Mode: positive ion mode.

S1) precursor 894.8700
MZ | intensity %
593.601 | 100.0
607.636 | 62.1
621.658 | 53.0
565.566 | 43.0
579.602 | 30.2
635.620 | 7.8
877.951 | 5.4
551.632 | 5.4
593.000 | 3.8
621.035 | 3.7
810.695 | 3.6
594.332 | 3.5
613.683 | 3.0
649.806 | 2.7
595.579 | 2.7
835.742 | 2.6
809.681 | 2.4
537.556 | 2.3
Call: Tentative composition C57H114NO5+. The selected precursor is its M+2 isotope peak. RT 73.7 min.

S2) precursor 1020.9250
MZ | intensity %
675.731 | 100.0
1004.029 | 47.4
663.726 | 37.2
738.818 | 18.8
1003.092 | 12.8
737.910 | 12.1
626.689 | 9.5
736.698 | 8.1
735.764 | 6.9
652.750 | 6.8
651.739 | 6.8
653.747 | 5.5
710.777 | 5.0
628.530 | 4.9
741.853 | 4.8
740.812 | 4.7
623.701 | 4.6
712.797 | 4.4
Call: Tentative composition C67H122NO5+. This ion alone may not settle the call. RT 73.7 min.

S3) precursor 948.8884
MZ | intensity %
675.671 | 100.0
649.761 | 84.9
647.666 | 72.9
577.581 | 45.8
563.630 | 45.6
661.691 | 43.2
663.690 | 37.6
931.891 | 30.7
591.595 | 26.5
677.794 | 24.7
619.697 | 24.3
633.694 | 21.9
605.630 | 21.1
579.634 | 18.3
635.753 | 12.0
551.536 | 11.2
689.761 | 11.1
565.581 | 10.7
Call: Tentative composition C60H118NO6+. RT 73.8 min.

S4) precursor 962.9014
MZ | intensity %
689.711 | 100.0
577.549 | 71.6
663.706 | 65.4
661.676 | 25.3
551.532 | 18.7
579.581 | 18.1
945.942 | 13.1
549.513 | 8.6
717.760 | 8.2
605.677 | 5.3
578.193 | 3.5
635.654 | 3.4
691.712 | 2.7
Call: Tentative composition C61H120NO6+. This scan alone may not settle the call. RT 73.8 min.

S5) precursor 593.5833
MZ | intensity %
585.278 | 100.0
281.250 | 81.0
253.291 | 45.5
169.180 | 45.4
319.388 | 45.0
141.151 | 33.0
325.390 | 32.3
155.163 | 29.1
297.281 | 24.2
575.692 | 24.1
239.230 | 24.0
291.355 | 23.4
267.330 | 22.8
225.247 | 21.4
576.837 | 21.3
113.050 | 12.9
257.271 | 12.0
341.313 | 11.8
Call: Tentative composition C39H77O3+. This scan alone may not settle the call. Some main peaks are unassigned, so the spectrum may be mixed. RT 73.9 min.

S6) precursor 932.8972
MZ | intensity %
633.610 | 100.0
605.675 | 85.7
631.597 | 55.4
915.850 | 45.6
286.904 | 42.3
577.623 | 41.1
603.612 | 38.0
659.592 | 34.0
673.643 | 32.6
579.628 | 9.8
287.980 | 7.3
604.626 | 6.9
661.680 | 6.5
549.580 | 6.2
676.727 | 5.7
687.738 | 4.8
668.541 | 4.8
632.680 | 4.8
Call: Tentative composition C60H118NO5+. This scan alone may not settle the call. RT 73.9 min.

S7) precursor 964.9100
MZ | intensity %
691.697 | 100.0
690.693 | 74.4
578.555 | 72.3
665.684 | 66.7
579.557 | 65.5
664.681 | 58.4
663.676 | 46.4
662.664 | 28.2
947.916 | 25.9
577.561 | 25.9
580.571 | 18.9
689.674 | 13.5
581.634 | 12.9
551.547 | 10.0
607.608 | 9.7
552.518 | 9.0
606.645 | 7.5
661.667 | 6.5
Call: Tentative composition C61H120NO6+. The selected precursor is its M+2 isotope peak. RT 74.0 min.

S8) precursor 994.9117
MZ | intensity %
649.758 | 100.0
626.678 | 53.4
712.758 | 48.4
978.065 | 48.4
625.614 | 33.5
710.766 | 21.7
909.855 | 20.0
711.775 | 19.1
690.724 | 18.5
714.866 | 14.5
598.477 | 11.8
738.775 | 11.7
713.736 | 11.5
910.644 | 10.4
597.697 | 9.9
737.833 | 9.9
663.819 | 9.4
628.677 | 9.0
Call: Tentative composition C63H121NNaO5+. This ion alone may not settle the call. RT 74.1 min.

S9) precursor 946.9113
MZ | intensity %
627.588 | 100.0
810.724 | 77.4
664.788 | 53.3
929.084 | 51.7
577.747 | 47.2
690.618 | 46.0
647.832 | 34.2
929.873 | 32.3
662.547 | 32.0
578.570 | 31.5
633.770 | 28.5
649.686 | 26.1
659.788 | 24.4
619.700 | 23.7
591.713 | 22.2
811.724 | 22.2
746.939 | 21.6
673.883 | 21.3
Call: Tentative composition C61H120NO5+. RT 74.2 min.

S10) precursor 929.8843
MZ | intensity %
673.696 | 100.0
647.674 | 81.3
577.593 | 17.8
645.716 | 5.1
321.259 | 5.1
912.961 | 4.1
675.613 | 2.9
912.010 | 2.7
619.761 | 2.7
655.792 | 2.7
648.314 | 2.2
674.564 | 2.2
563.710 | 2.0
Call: Tentative composition C61H117O5+. This scan alone may not settle the call. Some main peaks are unassigned, so the spectrum may be mixed. RT 74.3 min.

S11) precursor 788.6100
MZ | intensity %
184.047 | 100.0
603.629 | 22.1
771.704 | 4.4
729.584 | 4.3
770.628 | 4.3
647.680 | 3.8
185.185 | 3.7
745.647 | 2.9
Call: Tentative composition C44H87NO8P+. RT 74.4 min.

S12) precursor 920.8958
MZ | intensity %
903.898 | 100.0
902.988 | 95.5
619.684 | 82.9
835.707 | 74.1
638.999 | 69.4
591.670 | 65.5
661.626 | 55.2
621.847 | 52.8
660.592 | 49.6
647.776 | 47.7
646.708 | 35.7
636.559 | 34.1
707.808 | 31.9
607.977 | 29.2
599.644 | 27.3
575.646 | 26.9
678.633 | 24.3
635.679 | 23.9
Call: Tentative composition C59H118NO5+. RT 74.5 min.

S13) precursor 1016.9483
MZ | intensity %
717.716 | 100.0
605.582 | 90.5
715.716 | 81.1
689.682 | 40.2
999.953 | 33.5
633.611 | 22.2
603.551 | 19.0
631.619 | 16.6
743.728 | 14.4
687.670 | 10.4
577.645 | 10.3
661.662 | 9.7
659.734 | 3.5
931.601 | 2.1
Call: The ion is C65H126NO6+. Class: Glycerolipids. This scan alone may not settle the call. Estimated probability 0.97. RT 74.5 min.
Peaks: 603.551: C36H75O6+ | 605.582: C40H77O3+ | 999.953: C65H125NO5+•

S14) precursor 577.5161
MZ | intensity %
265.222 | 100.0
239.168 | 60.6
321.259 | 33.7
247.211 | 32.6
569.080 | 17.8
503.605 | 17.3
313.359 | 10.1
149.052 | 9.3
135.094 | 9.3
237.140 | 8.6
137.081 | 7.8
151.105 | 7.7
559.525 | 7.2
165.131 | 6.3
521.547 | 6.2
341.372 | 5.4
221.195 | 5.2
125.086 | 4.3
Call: Tentative composition C37H69O4+. This scan alone may not settle the call. Some main peaks are unassigned, so the spectrum may be mixed. RT 74.6 min.

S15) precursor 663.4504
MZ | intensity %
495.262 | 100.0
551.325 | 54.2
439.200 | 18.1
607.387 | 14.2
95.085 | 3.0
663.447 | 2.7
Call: [M+H]+ of C42H63O4P; probably Tris(2,4-di-tert-butylphenyl)phosphate, CC(C)(C)c1ccc(OP(=O)(Oc2ccc(C(C)(C)C)cc2C(C)(C)C)Oc2ccc(C(C)(C)C)cc2C(C)(C)C)c(C(C)(C)C)c1 or a near isomer. Class: Organic phosphoric acids and derivatives. Estimated probability 0.75. RT 74.6 min.
Chance of each structure for C42H63O4P [M+H]+: Tris(2,4-di-tert-butylphenyl)phosphate, CC(C)(C)c1ccc(OP(=O)(Oc2ccc(C(C)(C)C)cc2C(C)(C)C)Oc2ccc(C(C)(C)C)cc2C(C)(C)C)c(C(C)(C)C)c1 43% | tris(3,5-ditert-butylphenyl) phosphate, CC(C)(C)c1cc(OP(=O)(Oc2cc(C(C)(C)C)cc(C(C)(C)C)c2)Oc2cc(C(C)(C)C)cc(C(C)(C)C)c2)cc(C(C)(C)C)c1 4% | not listed 53%
Peaks: 439.200: C26H32O4P+ | 495.262: C30H40O4P+ | 551.325: C34H48O4P+ | 607.387: C38H56O4P+ (C4H8 lost) | 663.447: precursor

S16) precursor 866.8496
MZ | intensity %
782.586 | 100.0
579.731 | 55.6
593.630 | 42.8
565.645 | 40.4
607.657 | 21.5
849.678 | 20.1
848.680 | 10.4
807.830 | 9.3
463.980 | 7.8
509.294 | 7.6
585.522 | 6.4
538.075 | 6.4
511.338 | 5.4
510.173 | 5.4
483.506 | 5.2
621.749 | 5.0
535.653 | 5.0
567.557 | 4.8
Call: Tentative composition C55H112NO5+. This scan alone may not settle the call. RT 74.6 min.

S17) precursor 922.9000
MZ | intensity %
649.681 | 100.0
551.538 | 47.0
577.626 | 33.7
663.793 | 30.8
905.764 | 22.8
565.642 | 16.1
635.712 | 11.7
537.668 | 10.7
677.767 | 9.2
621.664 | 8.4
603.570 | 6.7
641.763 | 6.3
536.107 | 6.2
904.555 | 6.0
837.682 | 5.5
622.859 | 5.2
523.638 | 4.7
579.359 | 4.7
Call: Tentative composition C59H118NO5+. The selected precursor is its M+2 isotope peak. Estimated probability 0.57. RT 74.7 min.

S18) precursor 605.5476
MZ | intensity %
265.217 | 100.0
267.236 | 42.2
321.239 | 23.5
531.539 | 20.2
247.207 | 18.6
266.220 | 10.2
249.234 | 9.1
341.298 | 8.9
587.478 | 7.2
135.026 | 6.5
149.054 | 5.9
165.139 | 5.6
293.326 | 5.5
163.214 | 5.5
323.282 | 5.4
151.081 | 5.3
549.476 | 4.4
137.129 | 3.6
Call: The ion is C39H73O4+. This scan alone may not settle the call. RT 74.7 min.

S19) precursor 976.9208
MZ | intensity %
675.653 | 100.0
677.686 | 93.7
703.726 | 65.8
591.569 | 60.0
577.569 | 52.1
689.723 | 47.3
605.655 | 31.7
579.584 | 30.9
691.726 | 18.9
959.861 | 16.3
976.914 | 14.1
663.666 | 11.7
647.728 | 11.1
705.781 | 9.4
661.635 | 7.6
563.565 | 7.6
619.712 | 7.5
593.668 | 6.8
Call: Tentative composition C62H122NO6+. RT 74.8 min.

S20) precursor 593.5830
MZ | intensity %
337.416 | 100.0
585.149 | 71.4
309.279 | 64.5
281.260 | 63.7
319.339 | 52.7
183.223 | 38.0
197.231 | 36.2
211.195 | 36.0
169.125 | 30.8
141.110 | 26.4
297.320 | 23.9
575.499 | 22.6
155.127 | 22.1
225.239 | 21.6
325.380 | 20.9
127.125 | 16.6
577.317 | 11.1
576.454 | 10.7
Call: Tentative composition C39H77O3+. This scan alone may not settle the call. Some main peaks are unassigned, so the spectrum may be mixed. RT 74.8 min.

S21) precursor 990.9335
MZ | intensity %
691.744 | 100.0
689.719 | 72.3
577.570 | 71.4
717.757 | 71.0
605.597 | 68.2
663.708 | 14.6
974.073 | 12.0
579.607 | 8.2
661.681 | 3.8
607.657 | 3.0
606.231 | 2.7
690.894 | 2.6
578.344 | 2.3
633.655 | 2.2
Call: Tentative composition C63H124NO6+. This scan alone may not settle the call. RT 75.0 min.

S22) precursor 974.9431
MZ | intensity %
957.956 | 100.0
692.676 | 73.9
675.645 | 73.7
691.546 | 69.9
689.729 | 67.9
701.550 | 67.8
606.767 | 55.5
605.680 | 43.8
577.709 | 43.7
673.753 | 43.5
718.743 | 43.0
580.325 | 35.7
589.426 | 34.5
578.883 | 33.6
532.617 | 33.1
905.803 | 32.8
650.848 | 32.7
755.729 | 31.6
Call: Tentative composition C63H124NO5+. This scan alone may not settle the call. RT 75.2 min.

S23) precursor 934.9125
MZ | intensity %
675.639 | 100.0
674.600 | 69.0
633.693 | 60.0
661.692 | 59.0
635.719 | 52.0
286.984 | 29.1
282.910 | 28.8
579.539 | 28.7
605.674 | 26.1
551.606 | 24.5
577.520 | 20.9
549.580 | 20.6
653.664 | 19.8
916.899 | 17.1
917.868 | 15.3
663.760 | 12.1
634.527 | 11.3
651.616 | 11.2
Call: Tentative composition C60H120NO5+. This scan alone may not settle the call. RT 75.4 min.

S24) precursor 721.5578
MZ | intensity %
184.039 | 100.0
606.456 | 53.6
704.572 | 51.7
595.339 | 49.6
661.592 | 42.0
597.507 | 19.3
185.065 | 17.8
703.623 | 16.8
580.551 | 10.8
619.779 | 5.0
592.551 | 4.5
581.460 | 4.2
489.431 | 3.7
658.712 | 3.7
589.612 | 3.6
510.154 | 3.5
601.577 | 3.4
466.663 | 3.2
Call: Tentative composition C42H78N2O5P+. This scan alone may not settle the call. RT 75.4 min.

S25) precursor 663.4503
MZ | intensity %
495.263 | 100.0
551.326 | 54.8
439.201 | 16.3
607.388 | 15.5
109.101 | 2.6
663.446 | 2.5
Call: [M+H]+ of C42H63O4P; probably Tris(2,4-di-tert-butylphenyl)phosphate, CC(C)(C)c1ccc(OP(=O)(Oc2ccc(C(C)(C)C)cc2C(C)(C)C)Oc2ccc(C(C)(C)C)cc2C(C)(C)C)c(C(C)(C)C)c1 or a near isomer. Class: Organic phosphoric acids and derivatives. Estimated probability 0.75. RT 75.5 min.
Chance of each structure for C42H63O4P [M+H]+: Tris(2,4-di-tert-butylphenyl)phosphate, CC(C)(C)c1ccc(OP(=O)(Oc2ccc(C(C)(C)C)cc2C(C)(C)C)Oc2ccc(C(C)(C)C)cc2C(C)(C)C)c(C(C)(C)C)c1 43% | tris(3,5-ditert-butylphenyl) phosphate, CC(C)(C)c1cc(OP(=O)(Oc2cc(C(C)(C)C)cc(C(C)(C)C)c2)Oc2cc(C(C)(C)C)cc(C(C)(C)C)c2)cc(C(C)(C)C)c1 4% | not listed 53%
Peaks: 439.201: C26H32O4P+ | 495.263: C30H40O4P+ | 551.326: C34H48O4P+ | 607.388: C38H56O4P+ (C4H8 lost) | 663.446: precursor

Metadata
Source: Homo sapiens
Instrument: LTQ Orbitrap Velos
Preparation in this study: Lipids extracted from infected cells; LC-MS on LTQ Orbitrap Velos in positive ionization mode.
Strain: 2B4
Method: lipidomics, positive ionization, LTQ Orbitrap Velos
Treatment: icSARS-CoV infection
Dose: MOI 5
Material: cells
Time: 12 h post-infection
Project: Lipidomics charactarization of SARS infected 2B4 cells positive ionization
Tags: proteomics
